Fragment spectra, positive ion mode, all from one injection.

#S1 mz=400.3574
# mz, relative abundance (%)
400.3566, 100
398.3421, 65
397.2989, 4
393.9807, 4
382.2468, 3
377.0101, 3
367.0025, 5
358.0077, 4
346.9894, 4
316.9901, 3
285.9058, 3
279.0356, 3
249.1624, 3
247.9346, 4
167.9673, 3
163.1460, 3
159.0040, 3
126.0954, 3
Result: The ion is C27H46NO+. A better scan would help confirm this. RT = 265 s

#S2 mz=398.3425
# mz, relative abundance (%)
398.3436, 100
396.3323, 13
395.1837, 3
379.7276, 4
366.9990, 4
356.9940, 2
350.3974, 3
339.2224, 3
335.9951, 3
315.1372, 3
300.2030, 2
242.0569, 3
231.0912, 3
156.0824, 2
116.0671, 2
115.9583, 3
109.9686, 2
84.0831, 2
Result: The ion is C27H44NO+. A better scan would help confirm this. RT = 260 s

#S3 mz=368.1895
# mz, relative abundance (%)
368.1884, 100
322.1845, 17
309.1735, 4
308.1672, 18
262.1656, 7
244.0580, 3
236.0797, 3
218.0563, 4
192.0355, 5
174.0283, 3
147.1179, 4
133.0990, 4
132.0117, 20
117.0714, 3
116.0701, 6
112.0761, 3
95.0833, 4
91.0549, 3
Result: Neutral losses: CH2O2 to 322.1845, C2H4O2 to 308.1672. Best ion formula, uncertain: C19H30NO4S+. A better scan would help confirm this. Confidence 0.87. RT = 265 s

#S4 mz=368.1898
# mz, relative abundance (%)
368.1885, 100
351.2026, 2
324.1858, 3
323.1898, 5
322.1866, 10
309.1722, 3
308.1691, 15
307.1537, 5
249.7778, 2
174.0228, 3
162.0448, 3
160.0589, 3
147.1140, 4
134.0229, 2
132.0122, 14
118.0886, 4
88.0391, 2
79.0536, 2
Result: Neutral losses: C2H4O2 to 308.1691. Best ion formula, uncertain: C19H30NO4S+. A better scan would help confirm this. RT = 264 s

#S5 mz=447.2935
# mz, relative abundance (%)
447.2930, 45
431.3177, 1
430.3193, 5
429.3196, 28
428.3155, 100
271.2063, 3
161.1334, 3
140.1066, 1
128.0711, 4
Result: Best ion formula, uncertain: C21H44NaO8+. This ion alone may not settle the call. Much of the strong signal is not assigned to this ion. RT = 243 s

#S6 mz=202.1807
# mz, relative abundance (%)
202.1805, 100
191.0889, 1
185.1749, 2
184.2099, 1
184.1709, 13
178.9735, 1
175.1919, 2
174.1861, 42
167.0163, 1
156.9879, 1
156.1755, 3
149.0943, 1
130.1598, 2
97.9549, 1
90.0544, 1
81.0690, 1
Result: Neutral losses: H2O to 184.1709, CO to 174.1861. The ion is C11H24NO2+. A better scan would help confirm this. RT = 260 s

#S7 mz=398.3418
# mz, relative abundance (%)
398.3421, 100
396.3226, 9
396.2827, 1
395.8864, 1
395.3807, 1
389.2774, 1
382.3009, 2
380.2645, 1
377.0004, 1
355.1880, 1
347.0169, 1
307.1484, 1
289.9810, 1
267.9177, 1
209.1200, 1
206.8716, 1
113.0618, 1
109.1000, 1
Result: The ion is C27H44NO+. A better scan would help confirm this. RT = 271 s

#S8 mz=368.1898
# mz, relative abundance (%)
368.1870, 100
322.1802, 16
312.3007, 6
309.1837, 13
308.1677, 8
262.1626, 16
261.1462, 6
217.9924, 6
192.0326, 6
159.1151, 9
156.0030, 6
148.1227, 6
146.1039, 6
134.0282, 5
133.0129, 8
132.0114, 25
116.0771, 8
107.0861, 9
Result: Neutral losses: C2H4O2 to 308.1677. Best ion formula, uncertain: C19H30NO4S+. A better scan would help confirm this. RT = 263 s

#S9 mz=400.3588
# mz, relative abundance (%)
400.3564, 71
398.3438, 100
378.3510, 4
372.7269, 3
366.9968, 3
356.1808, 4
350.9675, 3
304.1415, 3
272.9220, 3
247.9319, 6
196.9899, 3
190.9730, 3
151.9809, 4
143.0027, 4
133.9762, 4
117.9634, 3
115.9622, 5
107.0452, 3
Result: The ion is C27H46NO+. A better scan would help confirm this. RT = 265 s

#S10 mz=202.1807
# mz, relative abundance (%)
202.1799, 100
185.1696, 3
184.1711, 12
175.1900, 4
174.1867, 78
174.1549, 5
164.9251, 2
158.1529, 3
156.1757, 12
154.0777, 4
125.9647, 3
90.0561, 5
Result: Neutral losses: CO to 174.1867, CH2O2 to 156.1757. The ion is C11H24NO2+. A better scan would help confirm this. RT = 262 s

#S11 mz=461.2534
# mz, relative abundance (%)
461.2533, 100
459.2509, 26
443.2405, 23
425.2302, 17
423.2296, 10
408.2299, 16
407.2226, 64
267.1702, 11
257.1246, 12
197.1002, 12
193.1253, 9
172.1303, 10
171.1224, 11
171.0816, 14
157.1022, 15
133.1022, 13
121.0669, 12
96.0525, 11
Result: Neutral losses: H2O to 443.2405, 2 H2O to 425.2302, 3 H2O to 407.2226. Fragments: 443.2405 C26H35O6+, 407.2226 C26H31O4+. The ion is C26H37O7+. RT = 253 s

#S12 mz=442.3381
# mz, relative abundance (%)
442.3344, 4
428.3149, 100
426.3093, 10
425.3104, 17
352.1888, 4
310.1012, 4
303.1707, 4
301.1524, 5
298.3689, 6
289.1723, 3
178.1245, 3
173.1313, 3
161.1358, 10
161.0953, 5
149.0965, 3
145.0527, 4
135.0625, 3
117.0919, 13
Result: Neutral losses: NH3 to 425.3104. Best ion formula, uncertain: C21H48NO8+. A better scan would help confirm this. Much of the strong signal is not assigned to this ion. RT = 244 s

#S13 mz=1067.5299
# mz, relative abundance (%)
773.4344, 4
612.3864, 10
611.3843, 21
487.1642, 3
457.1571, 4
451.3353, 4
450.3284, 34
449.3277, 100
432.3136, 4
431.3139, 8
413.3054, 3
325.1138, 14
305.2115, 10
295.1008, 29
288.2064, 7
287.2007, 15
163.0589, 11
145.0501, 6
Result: Fragments: 449.3277 C27H45O5+, 325.1138 C12H21O10+, 305.2115 C19H29O3+, 295.1008 C11H19O9+, 287.2007 C19H27O2+, 163.0589 C6H11O5+. Likely formula C50H82O24 ([M+H]+, ion C50H83O24+). Confidence 0.87. RT = 265 s.
Ranked candidates: CC1CCC2(OC1)OC1CC3C4CC(O)C5CC(OC6OC(CO)C(OC7OC(CO)C(O)C(OC8OCC(O)C(O)C8O)C7OC7OC(CO)C(O)C(O)C7O)C(O)C6O)C(O)CC5(C)C4CCC3(C)C1C2C as [M+H]+ (6%) | CC(CCC1(O)OC2CC3C4CC(O)C5CC(OC6OC(CO)C(OC7OC(CO)C(O)C(OC8OCC(O)C(O)C8O)C7O)C(O)C6O)C(O)CC5(C)C4CCC3(C)C2C1C)COC1OC(CO)C(O)C(O)C1O as [M+H-H2O]+ (4%) | other (90%)

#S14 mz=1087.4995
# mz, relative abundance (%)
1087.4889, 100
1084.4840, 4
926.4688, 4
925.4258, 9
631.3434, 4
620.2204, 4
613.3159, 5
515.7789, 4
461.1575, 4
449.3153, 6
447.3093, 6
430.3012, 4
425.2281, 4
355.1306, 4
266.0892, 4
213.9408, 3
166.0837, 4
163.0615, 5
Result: Likely formula C50H80O24 ([M+Na]+, ion C50H80NaO24+). This ion alone may not settle the call. Confidence 0.88. RT = 269 s

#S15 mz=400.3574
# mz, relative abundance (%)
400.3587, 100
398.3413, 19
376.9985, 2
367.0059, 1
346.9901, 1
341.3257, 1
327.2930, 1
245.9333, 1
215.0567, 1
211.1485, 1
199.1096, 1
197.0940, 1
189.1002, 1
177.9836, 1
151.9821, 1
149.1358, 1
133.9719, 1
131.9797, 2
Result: The ion is C27H46NO+. A better scan would help confirm this. RT = 267 s

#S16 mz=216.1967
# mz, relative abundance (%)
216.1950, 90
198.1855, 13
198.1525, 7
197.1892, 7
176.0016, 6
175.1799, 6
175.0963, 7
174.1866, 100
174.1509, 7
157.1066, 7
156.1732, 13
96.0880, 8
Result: Neutral losses: H2O to 198.1855, C2H2O to 174.1866. The ion is C12H26NO2+. A better scan would help confirm this. RT = 267 s

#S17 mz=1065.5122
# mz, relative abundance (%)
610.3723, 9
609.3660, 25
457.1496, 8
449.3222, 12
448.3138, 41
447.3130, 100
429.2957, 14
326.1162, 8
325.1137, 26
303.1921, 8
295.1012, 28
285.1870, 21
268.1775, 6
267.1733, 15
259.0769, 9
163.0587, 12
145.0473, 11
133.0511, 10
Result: Peaks explained: 325.1137 C12H21O10+, 295.1012 C11H19O9+. Likely formula C50H80O24 ([M+H]+, ion C50H81O24+). RT = 269 s

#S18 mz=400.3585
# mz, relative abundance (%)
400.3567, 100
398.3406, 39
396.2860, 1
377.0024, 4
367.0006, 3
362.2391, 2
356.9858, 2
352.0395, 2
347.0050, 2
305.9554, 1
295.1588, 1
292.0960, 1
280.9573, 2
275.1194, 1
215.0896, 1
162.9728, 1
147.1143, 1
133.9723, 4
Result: The ion is C27H46NO+. A better scan would help confirm this. RT = 266 s

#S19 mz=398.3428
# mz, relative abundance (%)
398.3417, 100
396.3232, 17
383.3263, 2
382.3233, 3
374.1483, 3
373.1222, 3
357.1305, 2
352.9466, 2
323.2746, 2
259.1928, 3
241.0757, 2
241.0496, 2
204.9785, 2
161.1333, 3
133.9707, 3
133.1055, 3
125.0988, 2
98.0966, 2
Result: Assigned ions: 323.2746 C24H35+, 98.0966 C6H12N+. Best ion formula, uncertain: C27H44NO+. RT = 260 s

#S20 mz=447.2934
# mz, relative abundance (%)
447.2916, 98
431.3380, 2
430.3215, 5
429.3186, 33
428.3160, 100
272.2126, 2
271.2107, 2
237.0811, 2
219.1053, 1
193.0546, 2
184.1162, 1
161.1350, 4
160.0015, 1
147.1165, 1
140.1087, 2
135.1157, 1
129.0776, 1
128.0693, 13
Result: Best ion formula, uncertain: C21H44NaO8+. This ion alone may not settle the call. Much of the strong signal is not assigned to this ion. RT = 243 s

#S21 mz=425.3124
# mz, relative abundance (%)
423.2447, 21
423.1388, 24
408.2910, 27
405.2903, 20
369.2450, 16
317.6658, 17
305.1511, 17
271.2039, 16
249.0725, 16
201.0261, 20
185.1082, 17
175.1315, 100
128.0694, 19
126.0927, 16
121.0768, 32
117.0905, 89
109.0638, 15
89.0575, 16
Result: Best ion formula, uncertain: C21H45O8+. A better scan would help confirm this. Much of the strong signal is not assigned to this ion. RT = 244 s

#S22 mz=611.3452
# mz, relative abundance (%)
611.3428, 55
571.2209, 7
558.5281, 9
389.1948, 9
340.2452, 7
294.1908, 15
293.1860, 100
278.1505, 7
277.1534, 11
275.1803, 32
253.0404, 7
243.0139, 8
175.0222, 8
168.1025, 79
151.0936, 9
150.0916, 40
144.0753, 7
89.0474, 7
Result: Likely formula C33H46N4O7 ([M+H]+, ion C33H47N4O7+). A better scan would help confirm this. Confidence 0.75. RT = 254 s

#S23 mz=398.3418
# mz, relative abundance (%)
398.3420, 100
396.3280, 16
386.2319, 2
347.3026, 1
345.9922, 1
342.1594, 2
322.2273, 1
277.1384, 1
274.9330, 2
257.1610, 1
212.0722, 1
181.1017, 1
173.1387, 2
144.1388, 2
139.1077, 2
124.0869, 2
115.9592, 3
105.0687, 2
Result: Best ion formula, uncertain: C27H44NO+. A better scan would help confirm this. RT = 261 s

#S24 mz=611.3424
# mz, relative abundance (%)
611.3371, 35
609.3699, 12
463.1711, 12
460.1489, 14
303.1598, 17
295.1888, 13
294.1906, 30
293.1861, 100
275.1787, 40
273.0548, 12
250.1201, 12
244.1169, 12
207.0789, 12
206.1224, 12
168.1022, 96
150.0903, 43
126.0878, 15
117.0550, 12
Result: Likely formula C33H46N4O7 ([M+H]+, ion C33H47N4O7+). A better scan would help confirm this. Confidence 0.73. RT = 253 s

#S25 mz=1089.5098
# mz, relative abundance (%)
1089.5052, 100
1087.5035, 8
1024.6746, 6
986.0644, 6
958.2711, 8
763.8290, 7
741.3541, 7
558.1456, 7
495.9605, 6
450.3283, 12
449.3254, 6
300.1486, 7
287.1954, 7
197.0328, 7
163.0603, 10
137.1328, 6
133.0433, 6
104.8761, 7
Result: The ion is C50H82NaO24+. This ion alone may not settle the call. RT = 266 s

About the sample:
Source: Homo sapiens
MS platform: maXis impact HD
Study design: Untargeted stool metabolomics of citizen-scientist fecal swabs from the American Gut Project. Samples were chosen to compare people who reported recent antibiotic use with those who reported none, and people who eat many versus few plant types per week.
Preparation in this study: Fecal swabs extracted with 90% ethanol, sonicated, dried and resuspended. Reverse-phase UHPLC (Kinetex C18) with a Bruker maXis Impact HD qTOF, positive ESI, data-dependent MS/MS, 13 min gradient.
Material: stool (fecal swab)
Extract: 90% ethanol-water
Method: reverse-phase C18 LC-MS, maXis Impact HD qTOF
Data set: American Gut Phase 1 - Metabolomics
